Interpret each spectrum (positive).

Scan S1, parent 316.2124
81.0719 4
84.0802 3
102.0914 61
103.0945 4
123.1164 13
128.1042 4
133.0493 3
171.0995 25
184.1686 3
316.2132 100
Likely formula C16H29NO5 ([M+H]+, ion C16H30NO5+). This scan alone may not settle the call. Estimated probability 0.74. Retention 152 s.
Chance of each structure for C16H29NO5 [M+H]+: COC(=O)CCC(=O)OCCN1C(C)(C)CC(O)CC1(C)C (16%); other (84%)
Peak formulas, by exact mass: 316.2132 = precursor; 133.0493 = C5H9O4+; 123.1164 = C9H15+; 102.0914 = C5H12NO+; 84.0802 = C5H10N+

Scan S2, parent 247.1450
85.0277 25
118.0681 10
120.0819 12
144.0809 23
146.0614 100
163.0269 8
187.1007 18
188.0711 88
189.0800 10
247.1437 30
Ion formula C14H19N2O2+; adduct and structure open. This scan alone may not settle the call. Estimated probability 0.98. Retention 137 s.
Peak formulas, by exact mass: 247.1437 = precursor; 188.0711 = C11H10NO2+ loss of C3H9N; 144.0809 = C10H10N+; 120.0819 = C8H10N+; 85.0277 = C4H5O2+

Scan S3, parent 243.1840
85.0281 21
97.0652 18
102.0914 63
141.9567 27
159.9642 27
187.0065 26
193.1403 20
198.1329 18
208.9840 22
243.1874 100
No annotation. Retention 140 s.

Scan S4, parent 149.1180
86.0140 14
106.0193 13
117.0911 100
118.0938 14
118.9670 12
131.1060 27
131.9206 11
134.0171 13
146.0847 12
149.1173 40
Likely formula C7H16O3 ([M+H]+, ion C7H17O3+). This scan alone may not settle the call. Estimated probability 0.80. Retention 150 s.
Peak formulas, by exact mass: 149.1173 = precursor; 131.1060 = C7H15O2+ loss of H2O; 117.0911 = C6H13O2+ loss of CH4O

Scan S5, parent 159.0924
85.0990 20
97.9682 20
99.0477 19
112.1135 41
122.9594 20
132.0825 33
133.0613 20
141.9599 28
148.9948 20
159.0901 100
Precursor loses HCN to 132.0825. Retention 129 s.

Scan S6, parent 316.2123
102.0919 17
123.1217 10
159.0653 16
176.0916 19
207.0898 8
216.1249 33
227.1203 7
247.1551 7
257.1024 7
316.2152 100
Small ions: 102.0919 C5H12NO+. Retention 141 s.

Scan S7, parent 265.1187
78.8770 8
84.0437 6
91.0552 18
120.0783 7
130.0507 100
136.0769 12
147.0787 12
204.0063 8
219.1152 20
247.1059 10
Tentatively Phenylacetylglutamine, NC(=O)CCC(NC(=O)Cc1ccccc1)C(=O)O (C13H16N2O4, [M+H]+). Class: Carboxylic acids and derivatives. Estimated probability 0.56. Retention 138 s.
Chance of each structure for C13H16N2O4 [M+H]+: Phenylacetylglutamine, NC(=O)CCC(NC(=O)Cc1ccccc1)C(=O)O (56%); other (44%)
Peak formulas, by exact mass: 130.0507 = C5H8NO3+; 91.0552 = C7H7+; 84.0437 = C4H6NO+

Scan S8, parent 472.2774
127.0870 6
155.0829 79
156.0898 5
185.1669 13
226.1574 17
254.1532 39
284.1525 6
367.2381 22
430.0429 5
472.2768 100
Ion formula C21H38N5O7+; adduct and structure open. This scan alone may not settle the call. Retention 144 s.

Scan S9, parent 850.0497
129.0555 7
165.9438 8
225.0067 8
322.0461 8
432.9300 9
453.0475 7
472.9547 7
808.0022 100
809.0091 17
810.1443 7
Precursor loses C3H6 to 808.0022. Retention 142 s.

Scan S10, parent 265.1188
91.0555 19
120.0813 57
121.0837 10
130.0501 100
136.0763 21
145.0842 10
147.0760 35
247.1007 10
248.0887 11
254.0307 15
Tentatively Phenylacetylglutamine, NC(=O)CCC(NC(=O)Cc1ccccc1)C(=O)O (C13H16N2O4, [M+H]+). Estimated probability 0.56. Retention 143 s.
Chance of each structure for C13H16N2O4 [M+H]+: Phenylacetylglutamine, NC(=O)CCC(NC(=O)Cc1ccccc1)C(=O)O (56%); other (44%)
Peak formulas, by exact mass: 147.0760 = C5H11N2O3+; 136.0763 = C8H10NO+; 130.0501 = C5H8NO3+; 120.0813 = C8H10N+

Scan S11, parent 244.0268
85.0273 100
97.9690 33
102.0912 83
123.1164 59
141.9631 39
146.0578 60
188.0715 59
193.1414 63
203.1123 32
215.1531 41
Precursor loses C6H10O4 to 97.9690. Retention 133 s.

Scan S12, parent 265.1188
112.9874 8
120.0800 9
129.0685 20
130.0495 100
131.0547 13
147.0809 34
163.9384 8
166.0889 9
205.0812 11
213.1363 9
Tentatively Phenylacetylglutamine, NC(=O)CCC(NC(=O)Cc1ccccc1)C(=O)O (C13H16N2O4, [M+H]+). Estimated probability 0.56. Retention 137 s.
Chance of each structure for C13H16N2O4 [M+H]+: Phenylacetylglutamine, NC(=O)CCC(NC(=O)Cc1ccccc1)C(=O)O (56%); other (44%)
Peak formulas, by exact mass: 147.0809 = C10H11O+; 130.0495 = C5H8NO3+; 120.0800 = C8H10N+; 112.9874 = C4HO4+

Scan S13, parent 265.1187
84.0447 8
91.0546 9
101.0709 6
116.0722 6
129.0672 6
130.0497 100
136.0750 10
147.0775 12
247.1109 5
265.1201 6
Tentatively Phenylacetylglutamine, NC(=O)CCC(NC(=O)Cc1ccccc1)C(=O)O (C13H16N2O4, [M+H]+). Class: Carboxylic acids and derivatives. This scan alone may not settle the call. Estimated probability 0.52. Retention 147 s.
Chance of each structure for C13H16N2O4 [M+H]+: Phenylacetylglutamine, NC(=O)CCC(NC(=O)Cc1ccccc1)C(=O)O (52%); 2-[3-[(2-phenylacetyl)amino]propanoylamino]acetic acid, O=C(O)CNC(=O)CCNC(=O)Cc1ccccc1 (in silico) (4%); other (44%)
Peak formulas, by exact mass: 265.1201 = precursor; 147.0775 = C5H11N2O3+; 136.0750 = C8H10NO+; 130.0497 = C5H8NO3+; 101.0709 = C4H9N2O+; 91.0546 = C7H7+; 84.0447 = C4H6NO+

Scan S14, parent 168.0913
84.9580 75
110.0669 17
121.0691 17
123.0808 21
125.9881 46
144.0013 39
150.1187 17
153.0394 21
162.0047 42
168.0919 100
Small ions: 123.0808 C8H11O+. Retention 152 s.

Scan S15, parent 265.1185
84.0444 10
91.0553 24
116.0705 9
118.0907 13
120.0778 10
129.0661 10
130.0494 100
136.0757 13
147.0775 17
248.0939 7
Tentatively Phenylacetylglutamine, NC(=O)CCC(NC(=O)Cc1ccccc1)C(=O)O (C13H16N2O4, [M+H]+). Class: Carboxylic acids and derivatives. This scan alone may not settle the call. Estimated probability 0.52. Retention 146 s.
Chance of each structure for C13H16N2O4 [M+H]+: Phenylacetylglutamine, NC(=O)CCC(NC(=O)Cc1ccccc1)C(=O)O (52%); other (48%)
Peak formulas, by exact mass: 147.0775 = C5H11N2O3+; 136.0757 = C8H10NO+; 130.0494 = C5H8NO3+; 129.0661 = C5H9N2O2+; 116.0705 = C5H10NO2+; 84.0444 = C4H6NO+

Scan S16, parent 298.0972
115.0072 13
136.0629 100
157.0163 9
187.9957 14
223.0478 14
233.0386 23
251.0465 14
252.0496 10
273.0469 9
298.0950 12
Ion formula probably C11H16N5O3S+. Estimated probability 0.66. Retention 133 s.
Chance of each structure for C11H15N5O3S [M+H]+: 5'-methylthioadenosine, CSCC1OC(n2cnc3c(N)ncnc32)C(O)C1O (13%); other (87%)
Peak formulas, by exact mass: 298.0950 = precursor; 251.0465 = C9H9N5O2S+•

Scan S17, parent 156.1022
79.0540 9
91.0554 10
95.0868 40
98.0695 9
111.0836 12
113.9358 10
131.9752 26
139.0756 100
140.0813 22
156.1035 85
Ion formula C8H14NO2+; adduct and structure open. This scan alone may not settle the call. Retention 160 s.

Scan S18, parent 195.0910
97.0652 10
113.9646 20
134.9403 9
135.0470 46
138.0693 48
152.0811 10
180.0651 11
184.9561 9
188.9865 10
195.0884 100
Unknown. Retention 158 s.

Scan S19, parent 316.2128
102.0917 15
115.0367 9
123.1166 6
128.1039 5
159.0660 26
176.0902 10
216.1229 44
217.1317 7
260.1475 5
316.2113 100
Likely formula C16H29NO5 ([M+H]+, ion C16H30NO5+). Estimated probability 0.80. Retention 142 s.
Chance of each structure for C16H29NO5 [M+H]+: COC(=O)CCC(=O)OCCN1C(C)(C)CC(O)CC1(C)C (39%); C=C(CC(=O)OC)OOCCN1C(C)(C)CC(O)CC1(C)C (19%); COC(=O)CCC(=O)OCCN1C(C)(C)CCC(O)C1(C)C (4%); other (38%)
Peak formulas, by exact mass: 316.2113 = precursor; 216.1229 = C10H18NO4+; 159.0660 = C7H11O4+; 123.1166 = C9H15+; 102.0917 = C5H12NO+

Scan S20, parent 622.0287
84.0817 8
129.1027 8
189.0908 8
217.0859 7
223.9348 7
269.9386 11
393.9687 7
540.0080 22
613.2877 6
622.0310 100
Small ions: 129.1027 C6H13N2O+. Retention 155 s.

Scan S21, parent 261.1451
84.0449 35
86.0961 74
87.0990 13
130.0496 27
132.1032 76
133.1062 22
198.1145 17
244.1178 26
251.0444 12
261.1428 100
Precursor loses NH3 to 244.1178, C5H7NO3 to 132.1032. Small ions: 130.0496 C5H8NO3+, 86.0961 C5H12N+, 84.0449 C4H6NO+. Commonly read as 86.0961 (leucine or isoleucine immonium), 84.0449 (glutamate or glutamine fragment), though other structures fit. Retention 130 s.

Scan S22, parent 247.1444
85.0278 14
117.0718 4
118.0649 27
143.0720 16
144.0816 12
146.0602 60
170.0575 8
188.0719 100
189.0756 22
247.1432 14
Ion formula C14H19N2O2+; adduct and structure open. This scan alone may not settle the call. Retention 140 s.

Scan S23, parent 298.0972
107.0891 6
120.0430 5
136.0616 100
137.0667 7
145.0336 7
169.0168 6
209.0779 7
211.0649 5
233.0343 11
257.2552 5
Tentatively 5'-methylthioadenosine, CSCC1OC(n2cnc3c(N)ncnc32)C(O)C1O (C11H15N5O3S, [M+H]+). Estimated probability 0.56. Retention 135 s.
Chance of each structure for C11H15N5O3S [M+H]+: 5'-methylthioadenosine, CSCC1OC(n2cnc3c(N)ncnc32)C(O)C1O (56%); CSC1C(O)C(CO)OC1n1cnc2c(N)ncnc21 (14%); CC1(n2cnc3c(N)ncnc32)OC(CO)C(O)C1S (5%); CC(O)C1OC(n2cnc3c(N)ncnc32)C(S)C1O (4%); other (21%)
Peak formulas, by exact mass: 211.0649 = C8H11N4OS+ loss of C3H5NO2; 136.0616 = C5H6N5+

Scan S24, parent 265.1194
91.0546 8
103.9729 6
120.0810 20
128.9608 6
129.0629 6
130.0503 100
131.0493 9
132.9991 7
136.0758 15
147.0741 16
Tentatively Phenylacetylglutamine, NC(=O)CCC(NC(=O)Cc1ccccc1)C(=O)O (C13H16N2O4, [M+H]+). Estimated probability 0.56. Retention 139 s.
Chance of each structure for C13H16N2O4 [M+H]+: Phenylacetylglutamine, NC(=O)CCC(NC(=O)Cc1ccccc1)C(=O)O (56%); other (44%)
Peak formulas, by exact mass: 136.0758 = C8H10NO+; 131.0493 = C9H7O+; 130.0503 = C5H8NO3+; 120.0810 = C8H10N+; 91.0546 = C7H7+

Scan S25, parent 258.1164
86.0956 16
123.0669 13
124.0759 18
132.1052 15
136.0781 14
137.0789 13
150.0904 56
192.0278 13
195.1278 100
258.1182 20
Ion formula probably C12H20NO3S+. This scan alone may not settle the call. Retention 134 s.

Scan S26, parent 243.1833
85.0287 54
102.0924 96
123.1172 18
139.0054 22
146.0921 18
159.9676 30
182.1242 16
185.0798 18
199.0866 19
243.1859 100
Small ions: 123.1172 C9H15+. Retention 138 s.

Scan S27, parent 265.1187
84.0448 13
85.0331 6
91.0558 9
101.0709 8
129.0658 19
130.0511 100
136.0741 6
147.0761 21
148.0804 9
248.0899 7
Ion formula C13H17N2O4+; adduct and structure open. This scan alone may not settle the call. Retention 145 s.

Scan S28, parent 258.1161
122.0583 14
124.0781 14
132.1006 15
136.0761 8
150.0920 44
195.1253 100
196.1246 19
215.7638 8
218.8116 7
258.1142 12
Likely formula C12H19NO3S ([M+H]+, ion C12H20NO3S+). Estimated probability 0.80. Retention 135 s.
Chance of each structure for C12H19NO3S [M+H]+: COCCCOc1ccnc(CS(C)=O)c1C (14%); other (86%)
Peak formulas, by exact mass: 258.1142 = precursor; 195.1253 = C11H17NO2+•; 150.0920 = C9H12NO+; 136.0761 = C8H10NO+

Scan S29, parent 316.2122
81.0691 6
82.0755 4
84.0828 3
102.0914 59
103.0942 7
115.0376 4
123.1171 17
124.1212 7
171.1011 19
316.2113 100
Likely formula C16H29NO5 ([M+H]+, ion C16H30NO5+). This scan alone may not settle the call. Estimated probability 0.74. Retention 153 s.
Chance of each structure for C16H29NO5 [M+H]+: COC(=O)CCC(=O)OCCN1C(C)(C)CC(O)CC1(C)C (16%); other (84%)
Peak formulas, by exact mass: 316.2113 = precursor; 171.1011 = C9H15O3+; 123.1171 = C9H15+; 102.0914 = C5H12NO+; 81.0691 = C6H9+

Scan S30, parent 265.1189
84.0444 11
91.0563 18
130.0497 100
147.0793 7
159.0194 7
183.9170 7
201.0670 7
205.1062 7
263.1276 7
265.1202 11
Tentatively Phenylacetylglutamine, NC(=O)CCC(NC(=O)Cc1ccccc1)C(=O)O (C13H16N2O4, [M+H]+). Class: Carboxylic acids and derivatives. Estimated probability 0.56. Retention 140 s.
Chance of each structure for C13H16N2O4 [M+H]+: Phenylacetylglutamine, NC(=O)CCC(NC(=O)Cc1ccccc1)C(=O)O (56%); other (44%)
Peak formulas, by exact mass: 265.1202 = precursor; 201.0670 = C11H9N2O2+ loss of C2H8O2; 130.0497 = C5H8NO3+; 84.0444 = C4H6NO+

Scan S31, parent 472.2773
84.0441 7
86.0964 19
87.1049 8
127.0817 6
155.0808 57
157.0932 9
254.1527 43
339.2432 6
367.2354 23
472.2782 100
Likely formula C21H37N5O7 ([M+H]+, ion C21H38N5O7+). Class: Polypeptides. This scan alone may not settle the call. Estimated probability 0.86. Retention 147 s.
Chance of each structure for C21H37N5O7 [M+H]+: CCC(C)C(NC(=O)C(NC(=O)CNC(=O)C1CCCN1)C(C)C)C(=O)NC(CO)C(=O)O (in silico) (8%); CC(C)CC(NC(=O)C(NC(=O)CNC(=O)C1CCCN1)C(C)C)C(=O)NC(CO)C(=O)O (in silico) (4%); other (88%)
Peak formulas, by exact mass: 472.2782 = precursor; 339.2432 = C20H29N5+•; 254.1527 = C15H18N4+•; 155.0808 = C7H11N2O2+; 86.0964 = C5H12N+; 84.0441 = C4H6NO+

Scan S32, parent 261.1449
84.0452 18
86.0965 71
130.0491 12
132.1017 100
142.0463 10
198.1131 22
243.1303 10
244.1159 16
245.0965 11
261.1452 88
[M+H]+ of C11H20N2O5; a weak lead is gamma-Glutamylleucine, CC(C)CC(NC(=O)CCC(N)C(=O)O)C(=O)O or something close to it. Class: Carboxylic acids and derivatives. Estimated probability 0.58. Retention 131 s.
Chance of each structure for C11H20N2O5 [M+H]+: gamma-Glutamylleucine, CC(C)CC(NC(=O)CCC(N)C(=O)O)C(=O)O (45%); gamma-Glu-Ile, CCC(C)C(NC(=O)CCC(N)C(=O)O)C(=O)O (21%); 2-[[(4S)-4-amino-4-carboxybutanoyl]amino]hexanoic acid, CCCCC(NC(=O)CCC(N)C(=O)O)C(=O)O (3%); other (31%)
Peak formulas, by exact mass: 261.1452 = precursor; 198.1131 = C10H16NO3+ loss of CH5NO2; 132.1017 = C6H14NO2+; 130.0491 = C5H8NO3+; 86.0965 = C5H12N+; 84.0452 = C4H6NO+

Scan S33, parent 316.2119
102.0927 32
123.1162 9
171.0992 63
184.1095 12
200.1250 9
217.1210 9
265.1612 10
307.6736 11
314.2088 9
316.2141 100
Not annotated. Retention 144 s.

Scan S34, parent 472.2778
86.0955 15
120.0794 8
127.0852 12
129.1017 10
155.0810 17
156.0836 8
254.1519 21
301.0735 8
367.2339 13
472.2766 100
Ion formula C21H38N5O7+; adduct and structure open. This scan alone may not settle the call. Retention 156 s.

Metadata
Organism: Homo sapiens
MS platform: maXis 4G
Preparation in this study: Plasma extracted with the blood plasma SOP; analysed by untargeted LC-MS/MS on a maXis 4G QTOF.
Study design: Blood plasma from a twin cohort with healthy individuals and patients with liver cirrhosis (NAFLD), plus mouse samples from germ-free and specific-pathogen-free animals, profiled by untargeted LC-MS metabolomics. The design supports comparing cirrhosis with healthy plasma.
Material: blood plasma
Clinical group: healthy
Study: Nobel twin study blood plasma
Accession: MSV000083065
